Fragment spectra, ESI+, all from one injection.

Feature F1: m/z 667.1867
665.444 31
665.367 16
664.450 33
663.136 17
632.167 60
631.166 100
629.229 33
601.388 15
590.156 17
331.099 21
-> Ion formula probably C30H35O17+. This scan alone may not settle the call. Retention 350 s.

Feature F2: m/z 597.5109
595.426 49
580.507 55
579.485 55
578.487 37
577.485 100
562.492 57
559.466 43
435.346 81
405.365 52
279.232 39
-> Ion formula probably C36H69O6+. This scan alone may not settle the call. Retention 351 s.

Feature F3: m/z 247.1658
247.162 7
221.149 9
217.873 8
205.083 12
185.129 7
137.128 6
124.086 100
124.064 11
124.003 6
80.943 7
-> Ion formula probably C12H19N6+. This scan alone may not settle the call. Retention 351 s.
Annotated peaks: 124.086 = C6H10N3+ | 221.149 = C10H17N6+ (C2H2 lost)

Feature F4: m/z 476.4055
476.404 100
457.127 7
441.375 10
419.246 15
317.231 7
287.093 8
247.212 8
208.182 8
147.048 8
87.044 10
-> Ion formula probably C28H55NNaO3+. This ion alone may not settle the call. Retention 352 s.

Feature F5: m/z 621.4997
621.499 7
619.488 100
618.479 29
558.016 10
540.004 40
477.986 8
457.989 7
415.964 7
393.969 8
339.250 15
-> Ion formula probably C38H67O6+. The selected precursor is its M+2 isotope peak. Retention 352 s.

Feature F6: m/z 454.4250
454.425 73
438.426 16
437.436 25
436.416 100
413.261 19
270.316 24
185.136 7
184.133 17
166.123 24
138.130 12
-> Ion formula probably C28H56NO3+. Retention 352 s.
Annotated peaks: 166.123 = C10H16NO+ | 184.133 = C10H18NO2+ | 270.316 = C18H40N+ | 436.416 = C28H54NO2+ (H2O lost)

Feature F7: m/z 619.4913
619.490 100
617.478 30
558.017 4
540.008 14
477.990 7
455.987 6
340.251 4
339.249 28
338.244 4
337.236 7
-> Ion formula probably C38H67O6+. This scan alone may not settle the call. Retention 354 s.

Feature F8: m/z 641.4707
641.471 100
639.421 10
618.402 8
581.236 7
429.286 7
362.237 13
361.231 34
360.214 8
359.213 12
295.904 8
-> Ion formula probably C40H65O6+. This scan alone may not settle the call. Retention 355 s.

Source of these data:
Sample origin: Homo sapiens
Acquired on: maXis
Dataset: DrugMetabolism
